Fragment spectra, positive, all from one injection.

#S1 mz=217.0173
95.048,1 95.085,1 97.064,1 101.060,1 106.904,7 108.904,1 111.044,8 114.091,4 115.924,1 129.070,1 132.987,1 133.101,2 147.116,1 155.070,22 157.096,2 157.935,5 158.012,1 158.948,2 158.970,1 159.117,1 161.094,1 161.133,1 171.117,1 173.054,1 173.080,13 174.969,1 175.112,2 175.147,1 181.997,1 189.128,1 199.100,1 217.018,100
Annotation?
Small ions: 111.044 C6H7O2+. Retention 87.6 min.

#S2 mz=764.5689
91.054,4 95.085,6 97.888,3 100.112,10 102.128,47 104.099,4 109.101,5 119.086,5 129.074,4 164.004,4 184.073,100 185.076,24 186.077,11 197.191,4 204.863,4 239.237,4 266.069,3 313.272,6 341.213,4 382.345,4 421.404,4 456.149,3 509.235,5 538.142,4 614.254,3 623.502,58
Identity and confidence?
Small ions: 102.128 C6H16N+, 100.112 C6H14N+, 95.085 C7H11+. Retention 87.6 min.

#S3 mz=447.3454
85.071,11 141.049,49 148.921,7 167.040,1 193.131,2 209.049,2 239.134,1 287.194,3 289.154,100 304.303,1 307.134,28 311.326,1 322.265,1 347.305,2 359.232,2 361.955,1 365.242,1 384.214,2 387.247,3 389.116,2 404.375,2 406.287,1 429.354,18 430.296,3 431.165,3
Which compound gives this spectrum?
Ion formula probably C28H47O4+. A better scan would help confirm this. Much of the strong signal is not assigned to this ion. Retention 87.6 min.

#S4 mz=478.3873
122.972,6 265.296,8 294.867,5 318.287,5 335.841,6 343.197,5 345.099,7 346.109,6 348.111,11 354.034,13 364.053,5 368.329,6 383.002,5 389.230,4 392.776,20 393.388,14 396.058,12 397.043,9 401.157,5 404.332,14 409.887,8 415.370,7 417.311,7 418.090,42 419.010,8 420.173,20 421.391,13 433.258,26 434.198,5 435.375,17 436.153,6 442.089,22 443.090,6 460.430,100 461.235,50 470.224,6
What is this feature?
Ion formula probably C29H52NO4+. Much of the strong signal is not assigned to this ion. Retention 87.7 min.

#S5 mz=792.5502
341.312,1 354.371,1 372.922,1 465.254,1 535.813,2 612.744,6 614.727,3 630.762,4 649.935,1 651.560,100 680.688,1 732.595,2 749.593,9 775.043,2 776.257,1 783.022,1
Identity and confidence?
Ion formula probably C45H79NO8P+. A better scan would help confirm this. (p = 0.79). Retention 87.7 min.

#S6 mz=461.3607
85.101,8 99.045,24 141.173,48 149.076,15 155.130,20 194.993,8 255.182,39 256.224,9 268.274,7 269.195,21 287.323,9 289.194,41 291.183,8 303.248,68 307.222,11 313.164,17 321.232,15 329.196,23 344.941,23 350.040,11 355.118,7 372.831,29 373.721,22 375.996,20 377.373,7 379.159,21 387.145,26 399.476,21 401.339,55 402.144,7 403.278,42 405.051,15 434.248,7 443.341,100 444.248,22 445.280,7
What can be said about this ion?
Ion formula probably C29H49O4+. A better scan would help confirm this. Much of the strong signal is not assigned to this ion. Retention 87.8 min.

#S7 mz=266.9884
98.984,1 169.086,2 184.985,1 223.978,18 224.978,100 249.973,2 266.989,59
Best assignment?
Reads as inorganic or metal-containing ion. (p = 0.80). Retention 87.8 min.

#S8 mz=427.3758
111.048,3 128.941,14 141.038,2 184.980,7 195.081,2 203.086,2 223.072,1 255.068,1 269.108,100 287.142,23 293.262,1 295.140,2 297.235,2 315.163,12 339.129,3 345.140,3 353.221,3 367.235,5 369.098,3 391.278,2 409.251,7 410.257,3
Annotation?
The ion is C26H51O4+. A better scan would help confirm this. Much of the strong signal is not assigned to this ion. Retention 87.8 min.

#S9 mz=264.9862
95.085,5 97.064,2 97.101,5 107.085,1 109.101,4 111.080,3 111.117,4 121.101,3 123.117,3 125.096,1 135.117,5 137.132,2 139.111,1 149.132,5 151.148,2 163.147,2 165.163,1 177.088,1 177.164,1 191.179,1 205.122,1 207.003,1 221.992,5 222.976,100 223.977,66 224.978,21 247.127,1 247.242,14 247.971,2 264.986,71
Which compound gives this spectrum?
Losses from the precursor: C2H2O to 222.976. Retention 87.8 min.

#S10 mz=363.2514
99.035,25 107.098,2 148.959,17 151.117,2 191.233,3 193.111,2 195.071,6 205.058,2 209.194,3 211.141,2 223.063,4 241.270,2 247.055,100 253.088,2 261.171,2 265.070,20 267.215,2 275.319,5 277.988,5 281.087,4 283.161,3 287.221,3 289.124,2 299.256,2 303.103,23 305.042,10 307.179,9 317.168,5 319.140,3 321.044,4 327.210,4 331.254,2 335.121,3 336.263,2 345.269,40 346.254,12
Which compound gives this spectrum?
The ion is C22H35O4+. A better scan would help confirm this. Much of the strong signal is not assigned to this ion. Retention 87.9 min.

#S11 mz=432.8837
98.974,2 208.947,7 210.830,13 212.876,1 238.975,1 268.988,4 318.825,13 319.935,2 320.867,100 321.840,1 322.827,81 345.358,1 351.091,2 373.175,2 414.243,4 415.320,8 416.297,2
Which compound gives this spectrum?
Reads as inorganic or metal-containing ion. A better scan would help confirm this. (p = 0.78). Retention 87.9 min.

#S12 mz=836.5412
184.133,4 383.233,3 398.421,2 442.494,2 443.143,2 478.342,2 486.085,4 487.309,3 488.553,2 508.294,8 530.321,3 552.247,15(C28H41O9P+•) 565.464,2 621.018,2 629.638,3 651.561,100 674.573,2 693.502,2 695.611,3 703.617,2 711.382,3 713.556,3 738.759,4 747.867,2 749.588,24 751.809,1 754.743,3 757.710,2 775.648,4 776.778,9 777.602,11 778.382,2 793.358,2 794.700,3 818.664,5 819.531,7
Best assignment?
Ion formula probably C46H79NO10P+. A better scan would help confirm this. (p = 0.70). Retention 88.0 min.

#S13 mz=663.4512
439.202,13(C26H32O4P+) 495.264,100(C30H40O4P+) 551.327,67(C34H48O4P+) 607.390,17(C38H56O4P+ (loss of C4H8)) 663.453,1(C42H64O4P+ (precursor))
Annotation?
Likely Tris(2,4-di-tert-butylphenyl)phosphate, CC(C)(C)c1ccc(OP(=O)(Oc2ccc(C(C)(C)C)cc2C(C)(C)C)Oc2ccc(C(C)(C)C)cc2C(C)(C)C)c(C(C)(C)C)c1 (C42H63O4P, [M+H]+). Likely class: Organic phosphoric acids and derivatives. (p = 0.80). Retention 88.0 min.
Candidates for C42H63O4P [M+H]+, with the chance of each: Tris(2,4-di-tert-butylphenyl)phosphate, CC(C)(C)c1ccc(OP(=O)(Oc2ccc(C(C)(C)C)cc2C(C)(C)C)Oc2ccc(C(C)(C)C)cc2C(C)(C)C)c(C(C)(C)C)c1: 80%; tris(3,5-ditert-butylphenyl) phosphate, CC(C)(C)c1cc(OP(=O)(Oc2cc(C(C)(C)C)cc(C(C)(C)C)c2)Oc2cc(C(C)(C)C)cc(C(C)(C)C)c2)cc(C(C)(C)C)c1: 4%; none of these: 16%

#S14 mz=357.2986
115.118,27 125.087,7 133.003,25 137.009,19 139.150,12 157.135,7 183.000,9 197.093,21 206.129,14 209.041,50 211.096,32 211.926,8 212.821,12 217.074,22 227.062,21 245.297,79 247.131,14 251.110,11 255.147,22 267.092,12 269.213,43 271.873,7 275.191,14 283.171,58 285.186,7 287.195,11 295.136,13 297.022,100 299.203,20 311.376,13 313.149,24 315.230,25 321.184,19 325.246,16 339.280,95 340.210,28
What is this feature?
Ion formula probably C21H41O4+. A better scan would help confirm this. Much of the strong signal is not assigned to this ion. Retention 88.1 min.

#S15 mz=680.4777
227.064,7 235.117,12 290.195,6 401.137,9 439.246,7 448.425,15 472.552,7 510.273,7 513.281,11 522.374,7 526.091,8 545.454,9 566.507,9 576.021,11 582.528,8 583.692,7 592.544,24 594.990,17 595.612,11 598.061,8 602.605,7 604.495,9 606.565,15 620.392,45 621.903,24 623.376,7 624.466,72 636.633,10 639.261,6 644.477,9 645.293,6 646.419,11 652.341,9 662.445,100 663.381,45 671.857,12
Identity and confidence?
Ion formula probably C42H67NO4P+. This ion alone may not settle the call. Retention 88.3 min.

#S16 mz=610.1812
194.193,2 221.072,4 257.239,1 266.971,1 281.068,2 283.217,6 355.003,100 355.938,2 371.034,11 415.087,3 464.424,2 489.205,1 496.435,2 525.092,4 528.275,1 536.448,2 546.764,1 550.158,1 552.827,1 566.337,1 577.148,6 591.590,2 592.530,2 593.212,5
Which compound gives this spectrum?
Reads as siloxane background ion. A better scan would help confirm this. (p = 0.93). Retention 88.3 min.

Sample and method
Organism or sample type: Mus musculus
Mass spectrometer: LTQ Orbitrap Velos
Material: brain cortex
Method: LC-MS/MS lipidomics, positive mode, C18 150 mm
Extract: MPLEx chloroform/methanol, lipid phase
Time: 6 days
Treatment: wild-type West Nile virus
Strain: C57BL/6J
Data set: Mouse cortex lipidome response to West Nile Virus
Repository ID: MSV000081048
